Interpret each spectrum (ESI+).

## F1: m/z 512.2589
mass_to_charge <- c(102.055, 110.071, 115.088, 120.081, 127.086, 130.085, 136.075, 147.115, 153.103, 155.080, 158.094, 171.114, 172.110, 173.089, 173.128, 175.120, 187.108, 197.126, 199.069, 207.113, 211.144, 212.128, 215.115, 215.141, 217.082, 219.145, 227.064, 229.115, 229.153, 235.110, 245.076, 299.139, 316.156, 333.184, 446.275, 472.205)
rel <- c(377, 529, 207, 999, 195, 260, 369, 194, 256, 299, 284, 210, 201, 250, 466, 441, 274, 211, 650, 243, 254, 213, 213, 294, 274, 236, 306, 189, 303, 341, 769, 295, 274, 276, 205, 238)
Small ions: 120.081 C8H10N+, 102.055 C4H8NO2+. Often a marker: 120.081 (phenylalanine immonium); isomers are possible. RT = 4.1 min

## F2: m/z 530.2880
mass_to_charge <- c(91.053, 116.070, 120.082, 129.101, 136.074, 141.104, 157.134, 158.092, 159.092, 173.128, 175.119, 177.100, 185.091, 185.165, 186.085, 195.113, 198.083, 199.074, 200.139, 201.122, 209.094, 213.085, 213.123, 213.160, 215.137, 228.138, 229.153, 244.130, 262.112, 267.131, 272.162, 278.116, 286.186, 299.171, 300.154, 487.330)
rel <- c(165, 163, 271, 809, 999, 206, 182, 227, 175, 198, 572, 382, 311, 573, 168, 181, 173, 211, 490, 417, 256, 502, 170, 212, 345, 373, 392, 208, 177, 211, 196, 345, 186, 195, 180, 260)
Small ions: 141.104 C7H13N2O+, 116.070 C5H10NO2+. RT = 4.2 min

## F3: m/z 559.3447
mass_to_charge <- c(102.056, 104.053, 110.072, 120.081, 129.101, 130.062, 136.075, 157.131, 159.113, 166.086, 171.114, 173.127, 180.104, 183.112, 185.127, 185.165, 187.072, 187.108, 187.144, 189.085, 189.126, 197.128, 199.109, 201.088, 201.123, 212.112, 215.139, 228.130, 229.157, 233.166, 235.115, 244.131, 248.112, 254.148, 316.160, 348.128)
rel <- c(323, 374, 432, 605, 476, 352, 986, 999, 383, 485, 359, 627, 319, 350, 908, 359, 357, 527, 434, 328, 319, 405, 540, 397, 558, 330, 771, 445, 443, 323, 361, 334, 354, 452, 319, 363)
C25H47N6O8+; most likely C25H46N6O8 as [M+H]+. No structure assigned. A better scan would help confirm this. Estimated probability 0.78. RT = 4.2 min.
Annotated peaks: 102.056 = C4H8NO2+; 120.081 = C8H10N+; 129.101 = C6H13N2O+; 130.062 = C4H8N3O2+; 136.075 = C8H10NO+; 159.113 = C7H15N2O2+; 166.086 = C9H12NO2+; 173.127 = C8H17N2O2+; 183.112 = C9H15N2O2+; 185.165 = C10H21N2O+; 187.108 = C8H15N2O3+; 187.144 = C9H19N2O2+; 197.128 = C10H17N2O2+; 199.109 = C9H15N2O3+; 201.123 = C9H17N2O3+; 215.139 = C10H19N2O3+; 228.130 = C5H18N5O5+; 229.157 = C16H21O+; 233.166 = C14H21N2O+; 254.148 = C12H20N3O3+; 316.160 = C12H22N5O5+

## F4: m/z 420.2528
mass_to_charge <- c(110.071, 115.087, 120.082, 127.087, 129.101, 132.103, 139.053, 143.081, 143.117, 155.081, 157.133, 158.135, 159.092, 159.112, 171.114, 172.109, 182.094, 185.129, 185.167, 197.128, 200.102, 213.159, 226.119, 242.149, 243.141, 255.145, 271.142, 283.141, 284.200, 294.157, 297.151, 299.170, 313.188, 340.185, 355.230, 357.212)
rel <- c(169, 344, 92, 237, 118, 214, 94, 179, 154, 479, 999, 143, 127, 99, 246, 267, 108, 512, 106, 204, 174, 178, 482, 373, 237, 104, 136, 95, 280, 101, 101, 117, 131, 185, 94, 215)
Small ions: 132.103 C6H14NO2+, 115.087 C5H11N2O+. RT = 4.2 min

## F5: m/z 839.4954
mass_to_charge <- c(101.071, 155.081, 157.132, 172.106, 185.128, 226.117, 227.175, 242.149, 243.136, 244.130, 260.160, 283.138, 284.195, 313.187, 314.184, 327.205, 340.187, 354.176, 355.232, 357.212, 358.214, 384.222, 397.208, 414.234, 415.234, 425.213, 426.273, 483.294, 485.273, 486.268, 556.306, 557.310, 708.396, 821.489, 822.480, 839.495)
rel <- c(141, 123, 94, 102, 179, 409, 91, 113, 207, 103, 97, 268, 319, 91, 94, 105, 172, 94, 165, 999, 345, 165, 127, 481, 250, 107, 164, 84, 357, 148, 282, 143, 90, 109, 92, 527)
Losses from the precursor: H2O to 821.489. Small ions: 101.071 C4H9N2O+. RT = 4.2 min

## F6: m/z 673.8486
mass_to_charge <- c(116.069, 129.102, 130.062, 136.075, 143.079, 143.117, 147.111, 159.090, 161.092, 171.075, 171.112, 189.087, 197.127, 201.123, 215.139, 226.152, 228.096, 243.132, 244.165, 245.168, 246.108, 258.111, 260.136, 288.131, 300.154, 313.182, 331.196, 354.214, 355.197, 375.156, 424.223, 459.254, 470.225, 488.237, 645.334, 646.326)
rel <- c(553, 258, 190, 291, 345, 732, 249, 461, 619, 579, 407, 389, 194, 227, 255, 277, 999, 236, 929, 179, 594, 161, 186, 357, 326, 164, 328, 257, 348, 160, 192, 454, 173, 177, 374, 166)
Small ions: 147.111 C6H15N2O2+, 116.069 C5H10NO2+. RT = 4.3 min

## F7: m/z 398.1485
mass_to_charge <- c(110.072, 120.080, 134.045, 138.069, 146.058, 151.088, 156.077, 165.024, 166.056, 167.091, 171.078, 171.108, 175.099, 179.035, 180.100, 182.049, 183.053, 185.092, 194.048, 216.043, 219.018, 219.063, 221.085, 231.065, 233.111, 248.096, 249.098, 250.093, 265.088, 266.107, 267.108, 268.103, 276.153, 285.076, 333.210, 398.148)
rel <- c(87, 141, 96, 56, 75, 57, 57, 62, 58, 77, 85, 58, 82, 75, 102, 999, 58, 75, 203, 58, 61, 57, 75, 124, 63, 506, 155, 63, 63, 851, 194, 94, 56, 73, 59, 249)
Best ion formula, uncertain: C16H24N5O5S+. Estimated probability 0.61. RT = 4.4 min.
Candidates for C16H23N5O5S [M+H]+, with the chance of each: 2-Methylthioribosyl-trans-zeatin, CSc1nc(NCC=C(C)CO)c2ncn(C3OC(CO)C(O)C3O)c2n1: 0.40; CSc1nc(NC(O)C=C(C)C)c2ncn(C3OC(CO)C(O)C3O)c2n1: 0.03; something else: 0.57
Annotated peaks: 120.080 = C8H10N+; 138.069 = C3H12N3OS+; 156.077 = C6H10N3O2+; 185.092 = C8H13N2O3+; 219.018 = C5H7N4O4S+; 250.093 = C10H12N5O3+; 266.107 = C11H16N5OS+; 268.103 = C10H14N5O4+; 285.076 = C13H17O5S+; 398.148 = C16H24N5O5S+ (precursor)

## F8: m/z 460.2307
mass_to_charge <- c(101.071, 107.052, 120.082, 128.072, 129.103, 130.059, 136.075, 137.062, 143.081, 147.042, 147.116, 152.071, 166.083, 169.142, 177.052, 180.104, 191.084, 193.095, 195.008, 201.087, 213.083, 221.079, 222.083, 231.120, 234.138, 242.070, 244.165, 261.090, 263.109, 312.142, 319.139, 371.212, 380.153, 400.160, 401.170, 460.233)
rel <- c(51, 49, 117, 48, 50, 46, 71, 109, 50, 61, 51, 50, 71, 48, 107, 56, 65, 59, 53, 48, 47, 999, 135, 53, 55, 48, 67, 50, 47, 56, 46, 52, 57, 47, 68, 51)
Best ion formula, uncertain: C25H34NO7+. A better scan would help confirm this. Estimated probability 0.74. RT = 4.4 min.
Annotated peaks: 120.082 = C8H10N+; 136.075 = C8H10NO+; 147.116 = C11H15+; 152.071 = C8H10NO2+; 191.084 = C15H11+; 221.079 = C12H13O4+; 231.120 = C11H19O5+; 263.109 = C11H19O7+; 312.142 = C15H22NO6+; 460.233 = C25H34NO7+ (precursor)

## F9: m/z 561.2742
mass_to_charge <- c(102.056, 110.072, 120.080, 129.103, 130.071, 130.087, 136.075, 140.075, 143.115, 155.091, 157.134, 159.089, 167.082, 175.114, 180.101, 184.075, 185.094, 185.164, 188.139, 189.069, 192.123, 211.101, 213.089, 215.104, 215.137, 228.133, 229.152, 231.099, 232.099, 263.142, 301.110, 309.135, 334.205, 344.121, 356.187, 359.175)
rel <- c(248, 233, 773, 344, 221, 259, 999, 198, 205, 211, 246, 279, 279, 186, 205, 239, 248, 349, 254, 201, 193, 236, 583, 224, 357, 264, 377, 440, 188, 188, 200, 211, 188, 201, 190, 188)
Small ions: 130.087 C6H12NO2+, 102.056 C4H8NO2+. RT = 4.4 min

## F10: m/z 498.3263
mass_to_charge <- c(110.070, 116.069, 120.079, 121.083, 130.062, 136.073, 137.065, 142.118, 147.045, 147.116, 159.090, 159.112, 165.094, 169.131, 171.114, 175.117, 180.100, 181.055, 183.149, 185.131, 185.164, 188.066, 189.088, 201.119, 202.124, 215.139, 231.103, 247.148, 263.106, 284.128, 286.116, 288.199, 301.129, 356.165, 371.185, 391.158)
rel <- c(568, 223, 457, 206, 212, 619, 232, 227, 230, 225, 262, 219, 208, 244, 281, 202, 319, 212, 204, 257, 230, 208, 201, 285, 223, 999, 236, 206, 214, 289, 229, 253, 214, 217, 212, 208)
C24H44N5O6+; most likely C24H43N5O6 as [M+H]+. No structure assigned. A better scan would help confirm this. Estimated probability 0.77. RT = 4.4 min.
Annotated peaks: 110.070 = C5H8N3+; 120.079 = C8H10N+; 147.045 = C9H7O2+; 147.116 = C11H15+; 159.090 = C10H11N2+; 159.112 = C7H15N2O2+; 171.114 = C8H15N2O2+; 175.117 = C6H15N4O2+; 183.149 = C10H19N2O+; 185.131 = C14H17+; 185.164 = C10H21N2O+; 188.066 = C6H10N3O4+; 215.139 = C10H19N2O3+; 231.103 = C14H15O3+; 247.148 = C19H19+; 263.106 = C18H15O2+; 286.116 = C10H16N5O5+

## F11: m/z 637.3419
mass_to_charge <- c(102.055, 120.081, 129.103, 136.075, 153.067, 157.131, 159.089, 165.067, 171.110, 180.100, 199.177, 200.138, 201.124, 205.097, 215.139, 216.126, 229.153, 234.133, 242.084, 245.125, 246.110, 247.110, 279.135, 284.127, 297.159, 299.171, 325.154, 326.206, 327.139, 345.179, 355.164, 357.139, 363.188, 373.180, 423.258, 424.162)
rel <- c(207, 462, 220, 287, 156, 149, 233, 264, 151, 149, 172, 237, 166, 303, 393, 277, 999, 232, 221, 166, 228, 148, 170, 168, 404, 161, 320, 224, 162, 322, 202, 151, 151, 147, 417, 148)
Small ions: 120.081 C8H10N+, 102.055 C4H8NO2+. Often a marker: 120.081 (phenylalanine immonium); isomers are possible. RT = 4.4 min

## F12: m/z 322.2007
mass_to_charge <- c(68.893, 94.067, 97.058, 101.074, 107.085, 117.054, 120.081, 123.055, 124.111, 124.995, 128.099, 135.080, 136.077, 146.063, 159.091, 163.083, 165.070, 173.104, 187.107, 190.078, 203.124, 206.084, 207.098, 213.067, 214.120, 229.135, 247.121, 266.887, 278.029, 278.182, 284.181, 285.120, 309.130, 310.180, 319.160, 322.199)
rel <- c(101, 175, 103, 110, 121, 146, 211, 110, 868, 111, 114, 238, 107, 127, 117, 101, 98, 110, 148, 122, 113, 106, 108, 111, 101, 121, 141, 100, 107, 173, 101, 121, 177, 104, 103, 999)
Best ion formula, uncertain: C18H28NO4+. RT = 4.4 min

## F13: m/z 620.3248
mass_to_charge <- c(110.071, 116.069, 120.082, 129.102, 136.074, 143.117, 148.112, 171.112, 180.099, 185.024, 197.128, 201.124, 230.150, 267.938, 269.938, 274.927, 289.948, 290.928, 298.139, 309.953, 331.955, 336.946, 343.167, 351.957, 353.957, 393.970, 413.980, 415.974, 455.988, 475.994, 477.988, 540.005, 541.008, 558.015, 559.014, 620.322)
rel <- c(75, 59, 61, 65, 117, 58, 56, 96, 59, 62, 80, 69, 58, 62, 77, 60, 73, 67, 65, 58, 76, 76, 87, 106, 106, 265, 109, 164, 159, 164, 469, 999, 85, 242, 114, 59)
Small ions: 148.112 C10H14N+, 116.069 C5H10NO2+. RT = 4.5 min

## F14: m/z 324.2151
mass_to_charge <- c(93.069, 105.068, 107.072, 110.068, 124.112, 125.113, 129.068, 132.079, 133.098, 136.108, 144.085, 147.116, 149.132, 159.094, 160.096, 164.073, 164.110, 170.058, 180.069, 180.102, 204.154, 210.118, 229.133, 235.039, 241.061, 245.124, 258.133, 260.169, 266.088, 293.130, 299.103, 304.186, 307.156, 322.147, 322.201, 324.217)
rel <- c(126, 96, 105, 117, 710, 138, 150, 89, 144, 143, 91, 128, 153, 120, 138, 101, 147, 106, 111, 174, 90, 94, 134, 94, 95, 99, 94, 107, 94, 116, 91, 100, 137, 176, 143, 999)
Small ions: 124.112 C8H14N+. RT = 4.5 min

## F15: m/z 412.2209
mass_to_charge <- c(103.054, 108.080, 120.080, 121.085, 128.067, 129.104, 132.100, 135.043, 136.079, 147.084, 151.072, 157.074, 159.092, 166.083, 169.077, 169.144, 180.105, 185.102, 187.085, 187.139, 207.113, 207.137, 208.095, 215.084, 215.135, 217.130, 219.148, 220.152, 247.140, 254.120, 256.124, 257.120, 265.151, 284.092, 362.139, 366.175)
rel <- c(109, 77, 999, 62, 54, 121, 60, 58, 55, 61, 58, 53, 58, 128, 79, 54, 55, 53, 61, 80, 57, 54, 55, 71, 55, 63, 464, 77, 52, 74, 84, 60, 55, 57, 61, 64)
Best ion formula, uncertain: C23H30N3O4+. Estimated probability 0.59. RT = 4.6 min.
Candidates for C23H29N3O4 [M+H]+, with the chance of each: Phe-Val-Phe, CC(C)C(NC(=O)C(N)Cc1ccccc1)C(=O)NC(Cc1ccccc1)C(=O)O: 0.30; Val-Phe-Phe, CC(C)C(N)C(=O)NC(Cc1ccccc1)C(=O)NC(Cc1ccccc1)C(=O)O: 0.09; something else: 0.61
Annotated peaks: 103.054 = C8H7+; 108.080 = C7H10N+; 120.080 = C8H10N+; 132.100 = C6H14NO2+; 135.043 = C8H7O2+; 151.072 = C4H11N2O4+; 157.074 = C10H9N2+; 159.092 = C10H11N2+; 166.083 = C4H12N3O4+; 169.077 = C11H9N2+; 187.085 = C11H11N2O+; 207.113 = C11H15N2O2+; 207.137 = C13H19O2+; 208.095 = C11H14NO3+; 215.084 = C17H11+; 219.148 = C13H19N2O+; 284.092 = C16H14NO4+

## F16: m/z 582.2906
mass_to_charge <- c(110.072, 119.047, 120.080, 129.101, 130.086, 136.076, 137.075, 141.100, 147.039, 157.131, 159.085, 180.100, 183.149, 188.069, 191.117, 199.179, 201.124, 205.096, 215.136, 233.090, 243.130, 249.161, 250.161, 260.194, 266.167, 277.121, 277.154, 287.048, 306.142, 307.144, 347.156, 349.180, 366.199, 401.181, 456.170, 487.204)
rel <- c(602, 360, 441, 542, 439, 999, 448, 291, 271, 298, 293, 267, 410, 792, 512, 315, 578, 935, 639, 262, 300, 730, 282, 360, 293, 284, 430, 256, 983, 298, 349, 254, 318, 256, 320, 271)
C30H40N5O7+; most likely C30H39N5O7 as [M+H]+. No structure assigned. Likely class: Polypeptides. A better scan would help confirm this. Estimated probability 0.92. RT = 4.6 min.
Candidates for C30H39N5O7 [M+H]+, with the chance of each: CCC(C)C(NC(=O)C(N)Cc1ccc(O)cc1)C(=O)NC(C(=O)NC(Cc1c[nH]c2ccccc12)C(=O)O)C(C)O (in silico): 0.08; CC(C)CC(NC(=O)C(N)Cc1ccc(O)cc1)C(=O)NC(C(=O)NC(Cc1c[nH]c2ccccc12)C(=O)O)C(C)O (in silico): 0.05; something else: 0.87
Annotated peaks: 110.072 = C5H8N3+; 120.080 = C8H10N+; 129.101 = C6H13N2O+; 130.086 = C6H12NO2+; 136.076 = C8H10NO+; 147.039 = C4H7N2O4+; 180.100 = C10H14NO2+; 183.149 = C10H19N2O+; 188.069 = C11H10NO2+; 191.117 = C11H15N2O+; 199.179 = C11H23N2O+; 201.124 = C9H17N2O3+; 205.096 = C11H13N2O2+; 243.130 = C6H19N4O6+; 260.194 = C12H26N3O3+; 266.167 = C17H20N3+; 277.121 = C19H17O2+; 277.154 = C15H21N2O3+; 349.180 = C23H25O3+

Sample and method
Organisms in the study include: Homo sapiens, Rattus norvegicus
Instrument: maXis
Preparation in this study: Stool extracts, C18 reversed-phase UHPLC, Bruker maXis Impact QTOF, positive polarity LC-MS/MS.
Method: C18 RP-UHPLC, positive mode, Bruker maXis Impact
Material: stool
Data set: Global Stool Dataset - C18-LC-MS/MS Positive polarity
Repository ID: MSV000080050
